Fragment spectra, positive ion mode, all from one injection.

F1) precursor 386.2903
55.0548 5 = C4H7+ | 60.0813 23 = C3H10N+ | 67.0546 15 = C5H7+ | 69.0702 5 = C5H9+
81.0701 22 = C6H9+ | 82.0734 2 | 83.0857 28 = C6H11+ | 85.0286 24 = C4H5O2+
95.0856 84 = C7H11+ | 96.0890 6 | 97.1013 10 = C7H13+ | 109.1015 76 = C8H13+
110.1048 7 | 123.1172 14 = C9H15+ | 126.0224 5 | 144.1023 8 = C7H14NO2+
145.0500 5 = C6H9O4+ | 165.1641 23 = C12H21+ | 166.1674 3 | 183.1750 29 = C12H23O+
184.1783 4 | 189.1643 2 | 327.2169 5 = C18H31O5+ (loss of C3H9N) | 369.2428 2
386.2905 100 = precursor
Assignment: C21H40NO5+; most likely C21H39NO5 as [M+H]+. No structure assigned. (p = 0.84). RT 4.5 min.

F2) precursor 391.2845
81.0701 14 = C6H9+ | 95.0856 11 = C7H11+ | 105.0701 22 = C8H9+ | 107.0857 11 = C8H11+
109.1014 6 = C8H13+ | 119.0859 8 = C9H11+ | 121.1015 9 = C9H13+ | 131.0860 9 = C10H11+
133.1016 18 = C10H13+ | 135.1172 9 = C10H15+ | 145.1016 15 = C11H13+ | 147.1172 14 = C11H15+
159.1169 51 = C12H15+ | 160.1202 7 | 161.1326 15 = C12H17+ | 173.1329 12 = C13H17+
175.1485 6 = C13H19+ | 185.1330 6 = C14H17+ | 199.1488 13 = C15H19+ (loss of C9H20O4) | 213.1642 10 = C16H21+ (loss of C8H18O4)
215.1796 7 = C16H23+ (loss of C8H16O4) | 319.2423 9 = C24H31+ (loss of H8O4) | 337.2528 19 = C24H33O+ (loss of 3 H2O) | 355.2634 100 = C24H35O2+ (loss of 2 H2O)
356.2668 29 | 373.2739 50 = C24H37O3+ (loss of H2O) | 374.2773 14 | 391.2844 8 = precursor
Assignment: [M+H-H2O]+ of C24H40O5; probably cholic acid, CC(CCC(=O)O)C1CCC2C3C(O)CC4CC(O)CCC4(C)C3CC(O)C12C or a near isomer. Likely class: Steroids and steroid derivatives. (p = 0.74). RT 4.6 min.
Chance of each structure: 0.35 cholic acid, CC(CCC(=O)O)C1CCC2C3C(O)CC4CC(O)CCC4(C)C3CC(O)C12C as [M+H-H2O]+ | 0.04 CC(CCC(=O)O)C1CCC2C3CCC4CC(O)CCC4(C)C34OC4CC12C as [M+H]+ | 0.04 3beta-Hydroxy-11-oxo-5beta-cholan-24-oic Acid, CC(CCC(=O)O)C1CCC2C3CCC4CC(O)CCC4(C)C3C(=O)CC12C as [M+H]+ | 0.04 CC(CCC(=O)O)C1CCC2C3C(O)CC4CC(O)CCC4(C)C3C(O)CC12C as [M+H-H2O]+ | 0.04 3alpha,12alpha,15alpha-Trihydroxy-5beta-cholan-24-oic Acid, CC(CCC(=O)O)C1CC(O)C2C3CCC4CC(O)CCC4(C)C3CC(O)C12C as [M+H-H2O]+ | 0.49 other

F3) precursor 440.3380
69.0703 7 = C5H9+ | 81.0701 15 = C6H9+ | 85.0286 14 = C4H5O2+ | 93.0701 8 = C7H9+
95.0857 14 = C7H11+ | 107.0858 12 = C8H11+ | 109.1014 15 = C8H13+ | 110.0715 6
119.0860 9 = C9H11+ | 121.1016 10 = C9H13+ | 123.1173 7 = C9H15+ | 133.1017 9 = C10H13+
135.1173 13 = C10H15+ | 145.1018 11 = C11H13+ | 147.1172 12 = C11H15+ | 149.0964 26 = C10H13O+
159.1171 10 = C12H15+ | 161.1327 10 = C12H17+ | 165.0914 8 = C10H13O2+ | 189.1281 13 = C13H17O+
213.1644 10 = C16H21+ | 221.1537 6 = C14H21O2+ | 259.1699 7 | 261.1850 7
369.2792 100 = C25H37O2+ (loss of H9NO3) | 370.2824 34 | 387.2899 61 = C25H39O3+ (loss of 2 H2O + NH3) | 388.2930 21
Assignment: C25H46NO5+; most likely C25H42O5 as [M+NH4]+. No structure assigned. Likely class: Steroids and steroid derivatives. (p = 0.98). RT 4.5 min.
Chance of each structure for C25H42O5 [M+NH4]+: 0.06 CC(CC(C)C1CCC2C3C(O)CC4CC(O)CCC4(C)C3CC(O)C12C)C(=O)O | 0.05 7-Methyl-cholic acid, CC(CCC(=O)O)C1CCC2C3C(CC(O)C12C)C1(C)CCC(O)CC1CC3(C)O | 0.03 CC(CCC(=O)O)C1(C)CCC2C3C(O)CC4CC(O)CCC4(C)C3CC(O)C21C | 0.03 CC(CCC(=O)O)C1CCC2C1(C)C(O)CC1C3(C)CCC(O)CC3CC(O)C12C | 0.83 other

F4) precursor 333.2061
60.0449 51 | 67.0547 12 = C5H7+ | 69.0703 21 = C5H9+ | 81.0701 31 = C6H9+
83.0858 16 = C6H11+ | 93.0700 24 = C7H9+ | 95.0856 35 = C7H11+ | 97.1013 12 = C7H13+
99.0806 19 = C6H11O+ | 105.0702 12 = C8H9+ | 107.0859 19 = C8H11+ | 109.1015 28 = C8H13+
119.0859 14 = C9H11+ | 121.1016 20 = C9H13+ | 123.1171 12 = C9H15+ | 126.0224 100
133.1016 17 = C10H13+ | 135.1175 16 = C10H15+ (loss of C10H14O4) | 147.1172 14 = C11H15+ (loss of C9H14O4) | 149.0963 20 = C10H13O+ (loss of C10H16O3)
165.0913 16 = C10H13O2+ (loss of C10H16O2) | 253.1953 13 = C19H25+ (loss of CH4O4) | 269.1903 28 = C19H25O+ (loss of CH2O2 + H2O) | 271.2057 13 = C19H27O+ (loss of CH2O3)
287.2009 30 = C19H27O2+ (loss of CH2O2) | 315.1951 38 = C20H27O3+ (loss of H2O) | 316.2855 32 | 333.2065 55 = precursor
Assignment: Composition C20H29O4+; not identified further. (p = 0.99). RT 4.5 min.
Chance of each structure for C20H28O4 [M+H]+: 0.07 Gibberellin A12, C=C1CC23CC1CCC2C1(C)CCCC(C)(C(=O)O)C1C3C(=O)O | 0.04 C=C1C(=O)C23CCC4C(C)(C(=O)O)CCCC4(C)C2CCC1(O)C3 | 0.89 other

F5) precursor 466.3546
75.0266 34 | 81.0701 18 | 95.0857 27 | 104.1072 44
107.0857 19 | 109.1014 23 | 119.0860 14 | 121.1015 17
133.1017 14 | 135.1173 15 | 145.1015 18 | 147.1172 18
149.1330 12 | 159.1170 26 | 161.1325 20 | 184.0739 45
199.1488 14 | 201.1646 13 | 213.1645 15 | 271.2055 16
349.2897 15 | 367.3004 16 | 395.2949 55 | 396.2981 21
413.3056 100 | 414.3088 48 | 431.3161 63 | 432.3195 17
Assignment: By mass alone: 161.1325 C12H17+, 159.1170 C12H15+, 149.1330 C11H17+, 147.1172 C11H15+, 145.1015 C11H13+, 135.1173 C10H15+, 133.1017 C10H13+, 121.1015 C9H13+, 119.0860 C9H11+, 109.1014 C8H13+, 107.0857 C8H11+, 104.1072 C5H14NO+, 95.0857 C7H11+, 81.0701 C6H9+. Possible markers: 104.1072 (choline). Tentative formulas, best first: C27H48NO5+, score 0.28. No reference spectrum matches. RT 4.6 min.

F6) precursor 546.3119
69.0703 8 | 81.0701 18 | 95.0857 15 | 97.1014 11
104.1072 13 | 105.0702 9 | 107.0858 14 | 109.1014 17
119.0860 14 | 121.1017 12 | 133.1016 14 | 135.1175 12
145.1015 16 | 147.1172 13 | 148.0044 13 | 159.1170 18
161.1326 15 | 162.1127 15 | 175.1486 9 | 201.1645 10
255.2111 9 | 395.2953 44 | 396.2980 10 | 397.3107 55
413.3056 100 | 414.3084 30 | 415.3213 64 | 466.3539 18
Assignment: Losses from the precursor: SO3 to 466.3539. By mass alone: 162.1127 C7H16NO3+, 161.1326 C12H17+, 159.1170 C12H15+, 147.1172 C11H15+, 145.1015 C11H13+, 135.1175 C10H15+, 133.1016 C10H13+, 121.1017 C9H13+, 119.0860 C9H11+, 109.1014 C8H13+, 107.0858 C8H11+, 105.0702 C8H9+, 104.1072 C5H14NO+, 97.1014 C7H13+, 95.0857 C7H11+, 81.0701 C6H9+, 69.0703 C5H9+. No confident formula. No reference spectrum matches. RT 4.5 min.

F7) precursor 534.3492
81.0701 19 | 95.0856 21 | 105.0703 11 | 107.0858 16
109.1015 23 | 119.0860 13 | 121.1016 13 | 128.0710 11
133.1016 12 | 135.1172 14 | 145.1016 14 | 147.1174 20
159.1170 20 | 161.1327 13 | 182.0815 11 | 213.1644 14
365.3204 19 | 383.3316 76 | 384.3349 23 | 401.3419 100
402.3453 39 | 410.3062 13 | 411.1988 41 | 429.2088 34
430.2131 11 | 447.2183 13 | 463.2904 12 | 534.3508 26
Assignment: Ion formula probably C27H52NO7S+. A better scan would help confirm this. RT 4.5 min.

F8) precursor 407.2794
81.0701 27 = C6H9+ | 93.0701 15 = C7H9+ | 95.0857 38 = C7H11+ | 105.0702 15 = C8H9+
107.0857 20 = C8H11+ | 109.1015 23 = C8H13+ | 121.1015 19 = C9H13+ | 126.0224 22
133.1017 20 = C10H13+ | 135.1173 22 = C10H15+ | 145.1017 21 = C11H13+ | 147.1173 27 = C11H15+
149.1328 16 = C11H17+ | 157.1016 19 = C12H13+ | 159.1171 29 = C12H15+ | 161.1328 16 = C12H17+
199.1492 16 = C15H19+ | 213.1644 15 = C16H21+ (loss of C8H18O5) | 309.2582 16 = C23H33+ (loss of CH6O5) | 327.2686 23 = C23H35O+ (loss of CH4O4)
335.2373 43 = C24H31O+ (loss of H8O4) | 337.2533 17 | 343.2639 14 = C23H35O2+ (loss of CH2O2 + H2O) | 353.2479 100 = C24H33O2+ (loss of 3 H2O)
354.2514 30 | 355.2639 82 | 371.2586 41 = C24H35O3+ (loss of 2 H2O) | 373.2743 49
Assignment: C24H39O5+; most likely C24H38O5 as [M+H]+. No structure assigned. Likely class: Steroids and steroid derivatives. (p = 0.88). RT 4.5 min.
Chance of each structure for C24H38O5 [M+H]+: 0.18 3-Dehydrocholic acid, CC(CCC(=O)O)C1CCC2C3C(O)CC4CC(=O)CCC4(C)C3CC(O)C12C | 0.08 6alpha,7alpha-Dihydroxy-3-oxo-5beta-cholan-24-oic Acid, CC(CCC(=O)O)C1CCC2C3C(O)C(O)C4CC(=O)CCC4(C)C3CCC12C | 0.04 CC(CCC(=O)O)C1CCC2C3C(O)CC4CC(O)CCC4(C)C3C(=O)CC12C | 0.03 CC(CCC(=O)O)C1CC(=O)C2C3CCC4CC(O)CCC4(C)C3CC(O)C12C | 0.67 other

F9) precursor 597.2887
81.0701 5 = C6H9+ | 95.0856 5 = C7H11+ | 107.0857 5 = C8H11+ | 121.1016 6 = C9H13+
126.0224 54 = C2H8NO3S+ | 133.1016 5 = C10H13+ | 135.1173 5 = C10H15+ | 145.1015 4
147.1173 6 = C11H15+ | 149.1328 9 = C11H17+ | 161.1325 9 = C12H17+ | 163.1119 4 = C11H15O+
175.1486 10 = C13H19+ | 177.1277 5 = C12H17O+ | 180.1023 41 = C10H14NO2+ | 181.1056 8
189.1642 5 = C14H21+ | 201.1645 18 = C15H21+ | 208.0643 14 = C7H14NO4S+ | 215.1796 13 = C16H23+
302.1427 4 | 321.2578 8 | 339.2687 14 = C24H35O+ | 340.2723 4
464.2831 100 | 465.2865 30 | 466.2836 5 = C22H44NO7S+ (loss of C4H5NO2S) | 482.2942 9
Assignment: [M+NH4]+ of C26H45NO9S2; probably Taurochenodeoxycholic acid 3-sulfate, CC(CCC(=O)NCCS(=O)(=O)O)C1CCC2C3C(O)CC4CC(OS(=O)(=O)O)CCC4(C)C3CCC12C or a near isomer. Likely class: Steroids and steroid derivatives. (p = 0.90). RT 4.5 min.
Chance of each structure for C26H45NO9S2 [M+NH4]+: 0.38 Taurochenodeoxycholic acid 3-sulfate, CC(CCC(=O)NCCS(=O)(=O)O)C1CCC2C3C(O)CC4CC(OS(=O)(=O)O)CCC4(C)C3CCC12C | 0.12 Taurochenodeoxycholic acid 7-sulfate, CC(CCC(=O)NCCS(=O)(=O)O)C1CCC2C3C(OS(=O)(=O)O)CC4CC(O)CCC4(C)C3CCC12C | 0.09 taurodeoxycholic acid 3-sulfate, CC(CCC(=O)NCCS(=O)(=O)O)C1CCC2C3CCC4CC(OS(=O)(=O)O)CCC4(C)C3CC(O)C12C | 0.41 other

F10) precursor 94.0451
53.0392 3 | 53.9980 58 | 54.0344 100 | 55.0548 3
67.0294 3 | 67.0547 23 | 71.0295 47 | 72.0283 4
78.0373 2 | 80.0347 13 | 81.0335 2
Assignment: No confident formula. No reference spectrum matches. RT 4.5 min.

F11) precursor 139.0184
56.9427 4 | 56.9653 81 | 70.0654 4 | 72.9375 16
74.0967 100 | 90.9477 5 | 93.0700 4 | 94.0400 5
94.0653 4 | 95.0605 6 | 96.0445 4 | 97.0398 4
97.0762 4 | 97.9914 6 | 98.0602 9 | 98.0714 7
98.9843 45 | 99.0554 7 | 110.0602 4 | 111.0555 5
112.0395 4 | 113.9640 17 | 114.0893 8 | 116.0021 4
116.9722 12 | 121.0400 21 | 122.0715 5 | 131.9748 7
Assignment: No confident formula. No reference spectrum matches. RT 4.5 min.

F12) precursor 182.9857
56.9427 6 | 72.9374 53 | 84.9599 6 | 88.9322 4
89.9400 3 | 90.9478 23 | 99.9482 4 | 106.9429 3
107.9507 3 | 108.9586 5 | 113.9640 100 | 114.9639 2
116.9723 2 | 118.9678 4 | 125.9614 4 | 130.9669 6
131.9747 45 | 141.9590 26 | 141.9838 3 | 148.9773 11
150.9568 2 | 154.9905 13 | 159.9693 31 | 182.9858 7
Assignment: Likely inorganic or metal-containing ion. (p = 0.80). RT 4.5 min.

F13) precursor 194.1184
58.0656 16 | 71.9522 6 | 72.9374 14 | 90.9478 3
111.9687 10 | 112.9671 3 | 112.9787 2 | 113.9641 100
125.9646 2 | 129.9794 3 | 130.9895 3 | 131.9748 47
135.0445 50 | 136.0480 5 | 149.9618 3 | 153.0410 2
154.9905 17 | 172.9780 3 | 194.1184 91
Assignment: Ion formula probably C11H16NO2+. A better scan would help confirm this. Much of the strong signal is not assigned to this ion. RT 4.6 min.

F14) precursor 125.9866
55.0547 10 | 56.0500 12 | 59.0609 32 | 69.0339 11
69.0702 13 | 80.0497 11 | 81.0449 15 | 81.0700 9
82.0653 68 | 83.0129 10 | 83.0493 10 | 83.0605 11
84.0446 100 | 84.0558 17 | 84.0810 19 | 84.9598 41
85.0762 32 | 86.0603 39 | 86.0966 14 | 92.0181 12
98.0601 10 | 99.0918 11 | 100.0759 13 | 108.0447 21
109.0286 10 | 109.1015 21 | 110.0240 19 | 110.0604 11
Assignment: No confident formula. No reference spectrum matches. RT 4.6 min.

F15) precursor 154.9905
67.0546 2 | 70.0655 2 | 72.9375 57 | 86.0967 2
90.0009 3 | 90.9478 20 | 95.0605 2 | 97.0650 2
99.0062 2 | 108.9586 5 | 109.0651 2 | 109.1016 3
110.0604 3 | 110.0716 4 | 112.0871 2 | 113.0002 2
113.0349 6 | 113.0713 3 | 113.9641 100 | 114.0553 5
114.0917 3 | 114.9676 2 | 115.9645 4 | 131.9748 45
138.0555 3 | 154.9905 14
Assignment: Likely inorganic or metal-containing ion. (p = 0.80). RT 4.5 min.

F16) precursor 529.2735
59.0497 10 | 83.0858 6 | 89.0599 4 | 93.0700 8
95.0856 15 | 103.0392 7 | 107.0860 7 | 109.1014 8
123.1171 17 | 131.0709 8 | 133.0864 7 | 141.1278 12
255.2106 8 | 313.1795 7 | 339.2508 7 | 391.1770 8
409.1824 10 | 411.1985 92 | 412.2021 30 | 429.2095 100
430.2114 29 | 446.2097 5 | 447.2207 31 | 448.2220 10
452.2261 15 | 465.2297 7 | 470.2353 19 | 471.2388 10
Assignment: By mass alone: 141.1278 C9H17O+, 133.0864 C6H13O3+, 131.0709 C6H11O3+, 123.1171 C9H15+, 109.1014 C8H13+, 107.0860 C8H11+, 103.0392 C4H7O3+, 95.0856 C7H11+, 93.0700 C7H9+, 83.0858 C6H11+, 59.0497 C3H7O+. No confident formula. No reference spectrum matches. RT 4.6 min.

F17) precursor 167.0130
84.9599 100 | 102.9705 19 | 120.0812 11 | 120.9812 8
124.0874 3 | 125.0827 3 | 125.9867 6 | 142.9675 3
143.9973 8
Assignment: Reads as calcium adduct ion (CaC5H7N2O2+). (p = 0.86). RT 4.6 min.

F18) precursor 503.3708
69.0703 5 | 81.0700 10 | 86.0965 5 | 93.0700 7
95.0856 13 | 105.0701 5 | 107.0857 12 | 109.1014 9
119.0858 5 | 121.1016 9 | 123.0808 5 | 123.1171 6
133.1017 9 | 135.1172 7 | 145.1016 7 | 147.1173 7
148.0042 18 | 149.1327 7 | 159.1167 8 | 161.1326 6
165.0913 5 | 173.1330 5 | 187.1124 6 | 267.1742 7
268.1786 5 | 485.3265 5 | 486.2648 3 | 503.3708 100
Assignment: By mass alone: 173.1330 C13H17+, 161.1326 C12H17+, 159.1167 C12H15+, 149.1327 C11H17+, 147.1173 C11H15+, 145.1016 C11H13+, 135.1172 C10H15+, 133.1017 C10H13+, 123.1171 C9H15+, 123.0808 C8H11O+, 121.1016 C9H13+, 119.0858 C9H11+, 109.1014 C8H13+, 107.0857 C8H11+, 105.0701 C8H9+, 95.0856 C7H11+, 93.0700 C7H9+, 86.0965 C5H12N+, 81.0700 C6H9+, 69.0703 C5H9+. Possible markers: 86.0965 (leucine or isoleucine immonium). No confident formula. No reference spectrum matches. RT 4.6 min.

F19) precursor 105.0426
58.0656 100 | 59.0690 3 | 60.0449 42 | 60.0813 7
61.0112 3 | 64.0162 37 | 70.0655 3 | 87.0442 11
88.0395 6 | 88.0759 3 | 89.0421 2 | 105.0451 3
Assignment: Composition C4H6N2Na+; not identified further. Another ion of the same compound would help confirm this. Much of the strong signal is not assigned to this ion. RT 4.6 min.

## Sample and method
Species: Mus musculus
Acquired on: Q Exactive
Sample metadata: material: feces
Title: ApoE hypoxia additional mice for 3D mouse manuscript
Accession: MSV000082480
